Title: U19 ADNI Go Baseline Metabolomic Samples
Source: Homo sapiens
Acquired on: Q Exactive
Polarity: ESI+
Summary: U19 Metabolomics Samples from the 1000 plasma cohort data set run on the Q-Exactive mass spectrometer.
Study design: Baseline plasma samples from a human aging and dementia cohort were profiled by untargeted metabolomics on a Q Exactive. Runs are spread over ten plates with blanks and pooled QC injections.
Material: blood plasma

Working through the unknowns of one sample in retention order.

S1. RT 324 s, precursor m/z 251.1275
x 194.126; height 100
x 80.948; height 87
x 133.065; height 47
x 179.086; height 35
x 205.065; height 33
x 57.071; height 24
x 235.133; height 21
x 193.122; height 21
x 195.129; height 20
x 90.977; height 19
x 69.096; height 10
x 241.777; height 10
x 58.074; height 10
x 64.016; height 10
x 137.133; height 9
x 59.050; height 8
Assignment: Ion C14H19O4+, likely [M+H]+ of C14H18O4; structure open.

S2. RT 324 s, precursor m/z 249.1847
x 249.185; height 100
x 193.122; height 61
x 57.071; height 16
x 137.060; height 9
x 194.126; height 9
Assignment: Likely 3',5'-Bis(tert-butyl)-4'-hydroxyacetophenone, CC(=O)c1cc(C(C)(C)C)c(O)c(C(C)(C)C)c1 (C16H24O2, [M+H]+). Estimated probability 0.71.
Assigned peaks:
- 249.185 C16H25O2+ (precursor)
- 193.122 C12H17O2+ (*c1cc(C(C)=O)cc(C(C)(C)C)c1O)
- 137.060 C8H9O2+
- 57.071 C4H9+ (*C(C)(C)C)
Structure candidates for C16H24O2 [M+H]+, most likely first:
- 3',5'-Bis(tert-butyl)-4'-hydroxyacetophenone, CC(=O)c1cc(C(C)(C)C)c(O)c(C(C)(C)C)c1, p=0.71
- methyl 3,5-ditert-butylbenzoate, COC(=O)c1cc(C(C)(C)C)cc(C(C)(C)C)c1, p=0.06
- 3,5-ditert-butyl-2-methoxybenzaldehyde, COc1c(C=O)cc(C(C)(C)C)cc1C(C)(C)C, p=0.04
- none of these, p=0.19

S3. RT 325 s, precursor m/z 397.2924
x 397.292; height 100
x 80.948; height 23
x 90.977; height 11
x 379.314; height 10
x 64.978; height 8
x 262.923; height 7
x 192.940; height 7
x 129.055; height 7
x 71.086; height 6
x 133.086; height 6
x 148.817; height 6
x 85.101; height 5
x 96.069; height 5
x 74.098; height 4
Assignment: Low-mass fragments fit 133.086 C6H13O3+, 129.055 C6H9O3+, 85.101 C6H13+. Possible markers: 133.086 (polyethylene glycol unit). Formula: undetermined. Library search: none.

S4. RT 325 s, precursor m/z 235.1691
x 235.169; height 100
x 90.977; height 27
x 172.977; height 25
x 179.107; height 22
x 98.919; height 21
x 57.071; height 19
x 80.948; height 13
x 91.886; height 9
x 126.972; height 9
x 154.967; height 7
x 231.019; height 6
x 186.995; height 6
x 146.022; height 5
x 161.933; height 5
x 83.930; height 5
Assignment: Composition C15H23O2+; not identified further. This scan alone may not settle the call.

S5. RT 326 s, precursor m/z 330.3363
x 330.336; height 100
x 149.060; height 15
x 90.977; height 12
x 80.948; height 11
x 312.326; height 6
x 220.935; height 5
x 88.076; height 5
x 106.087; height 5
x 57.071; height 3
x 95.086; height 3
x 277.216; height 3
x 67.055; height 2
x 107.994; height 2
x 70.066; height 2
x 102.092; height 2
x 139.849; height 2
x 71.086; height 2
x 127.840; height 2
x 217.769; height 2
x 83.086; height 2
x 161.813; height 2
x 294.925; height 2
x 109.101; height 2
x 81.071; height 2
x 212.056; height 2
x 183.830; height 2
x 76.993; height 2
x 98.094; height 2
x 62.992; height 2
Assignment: Composition C20H44NO2+; not identified further.

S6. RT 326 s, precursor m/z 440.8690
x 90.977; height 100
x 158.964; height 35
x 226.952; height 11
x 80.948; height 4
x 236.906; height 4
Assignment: Likely inorganic or metal-containing ion. Estimated probability 0.80.

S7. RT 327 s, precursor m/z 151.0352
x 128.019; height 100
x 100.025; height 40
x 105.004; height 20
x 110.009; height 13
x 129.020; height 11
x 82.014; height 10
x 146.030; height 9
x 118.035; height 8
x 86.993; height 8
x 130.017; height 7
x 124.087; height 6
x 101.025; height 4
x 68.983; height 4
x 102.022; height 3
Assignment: Probably not a sample metabolite as such: magnesium adduct ion, MgC5H7N2O2+. Estimated probability 0.79.

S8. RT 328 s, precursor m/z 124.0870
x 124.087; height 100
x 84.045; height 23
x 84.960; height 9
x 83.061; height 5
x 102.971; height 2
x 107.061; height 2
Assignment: Best ion formula, uncertain: C6H10N3+.

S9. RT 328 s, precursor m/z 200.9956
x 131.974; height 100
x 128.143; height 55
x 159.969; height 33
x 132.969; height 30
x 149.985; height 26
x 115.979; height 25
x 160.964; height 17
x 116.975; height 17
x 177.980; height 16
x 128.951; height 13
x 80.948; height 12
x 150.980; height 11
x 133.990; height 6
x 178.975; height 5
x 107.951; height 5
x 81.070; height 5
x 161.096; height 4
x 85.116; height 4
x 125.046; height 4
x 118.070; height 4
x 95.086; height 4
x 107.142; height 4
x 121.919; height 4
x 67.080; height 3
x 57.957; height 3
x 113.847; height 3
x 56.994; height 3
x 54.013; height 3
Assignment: Likely inorganic or metal-containing ion. Estimated probability 0.80.

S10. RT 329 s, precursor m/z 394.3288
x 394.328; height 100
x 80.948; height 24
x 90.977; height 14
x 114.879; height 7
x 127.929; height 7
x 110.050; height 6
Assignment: Composition C22H45NNaO3+; not identified further. This ion alone may not settle the call.

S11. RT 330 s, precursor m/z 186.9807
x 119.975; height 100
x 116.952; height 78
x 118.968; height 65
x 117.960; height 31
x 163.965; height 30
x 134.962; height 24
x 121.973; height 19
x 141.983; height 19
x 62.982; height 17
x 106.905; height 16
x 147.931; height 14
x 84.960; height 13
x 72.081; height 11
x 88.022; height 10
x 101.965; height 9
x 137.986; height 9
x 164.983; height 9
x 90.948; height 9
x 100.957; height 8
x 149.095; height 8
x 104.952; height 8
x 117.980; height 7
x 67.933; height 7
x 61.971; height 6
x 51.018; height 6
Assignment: Likely inorganic or metal-containing ion. Estimated probability 0.80.

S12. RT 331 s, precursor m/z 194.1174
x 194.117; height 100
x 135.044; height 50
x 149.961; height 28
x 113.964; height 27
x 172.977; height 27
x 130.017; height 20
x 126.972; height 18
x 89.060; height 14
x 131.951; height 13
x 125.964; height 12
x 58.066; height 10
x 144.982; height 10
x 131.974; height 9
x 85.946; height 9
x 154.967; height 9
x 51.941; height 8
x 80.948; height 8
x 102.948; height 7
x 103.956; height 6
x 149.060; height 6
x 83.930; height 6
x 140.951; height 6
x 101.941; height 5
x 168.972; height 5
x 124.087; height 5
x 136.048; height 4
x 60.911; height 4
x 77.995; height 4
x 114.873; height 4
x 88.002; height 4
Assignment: Composition C11H16NO2+; not identified further. This scan alone may not settle the call.

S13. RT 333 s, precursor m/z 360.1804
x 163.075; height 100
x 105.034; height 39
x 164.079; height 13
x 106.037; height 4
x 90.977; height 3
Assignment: [M+NH4]+ of C20H22O5; best candidate, uncertain: Di(propylene glycol) dibenzoate, CC(COCC(C)OC(=O)c1ccccc1)OC(=O)c1ccccc1. Estimated probability 0.63.
Assigned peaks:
- 163.075 C10H11O2+
- 105.034 C7H5O+
Structure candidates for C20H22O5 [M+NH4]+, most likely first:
- Di(propylene glycol) dibenzoate, CC(COCC(C)OC(=O)c1ccccc1)OC(=O)c1ccccc1, p=0.63
- 2-(2-benzoyloxypropoxy)propyl benzoate, CC(COC(=O)c1ccccc1)OCC(C)OC(=O)c1ccccc1, p=0.14
- 2-(1-benzoyloxypropan-2-yloxy)propyl benzoate, CC(COC(=O)c1ccccc1)OC(C)COC(=O)c1ccccc1, p=0.06
- 3-(3-benzoyloxypropoxy)propyl benzoate, O=C(OCCCOCCCOC(=O)c1ccccc1)c1ccccc1, p=0.04
- none of these, p=0.13

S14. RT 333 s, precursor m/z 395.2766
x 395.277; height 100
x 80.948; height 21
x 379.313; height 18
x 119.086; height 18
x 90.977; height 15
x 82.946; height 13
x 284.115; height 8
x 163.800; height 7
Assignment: Composition C21H40NaO5+; not identified further. This ion alone may not settle the call.

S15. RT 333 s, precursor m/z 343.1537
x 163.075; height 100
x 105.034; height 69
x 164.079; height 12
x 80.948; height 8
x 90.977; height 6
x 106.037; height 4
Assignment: [M+H]+ of C20H22O5; best candidate, uncertain: Di(propylene glycol) dibenzoate, CC(COCC(C)OC(=O)c1ccccc1)OC(=O)c1ccccc1. Likely class: Benzene and substituted derivatives. Estimated probability 0.61.
Assigned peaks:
- 163.075 C10H11O2+
- 105.034 C7H5O+
Structure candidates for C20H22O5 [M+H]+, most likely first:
- Di(propylene glycol) dibenzoate, CC(COCC(C)OC(=O)c1ccccc1)OC(=O)c1ccccc1, p=0.61
- 2-(2-benzoyloxypropoxy)propyl benzoate, CC(COC(=O)c1ccccc1)OCC(C)OC(=O)c1ccccc1, p=0.11
- 3-(3-benzoyloxypropoxy)propyl benzoate, O=C(OCCCOCCCOC(=O)c1ccccc1)c1ccccc1, p=0.10
- 2-(1-benzoyloxypropan-2-yloxy)propyl benzoate, CC(COC(=O)c1ccccc1)OC(C)COC(=O)c1ccccc1, p=0.09
- none of these, p=0.09

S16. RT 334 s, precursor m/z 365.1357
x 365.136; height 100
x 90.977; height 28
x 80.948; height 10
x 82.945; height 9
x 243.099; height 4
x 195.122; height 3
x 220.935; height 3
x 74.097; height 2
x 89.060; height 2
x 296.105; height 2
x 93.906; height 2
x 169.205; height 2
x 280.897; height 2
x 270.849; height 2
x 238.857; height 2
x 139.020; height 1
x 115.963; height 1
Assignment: Composition C20H22NaO5+; not identified further. This ion alone may not settle the call.
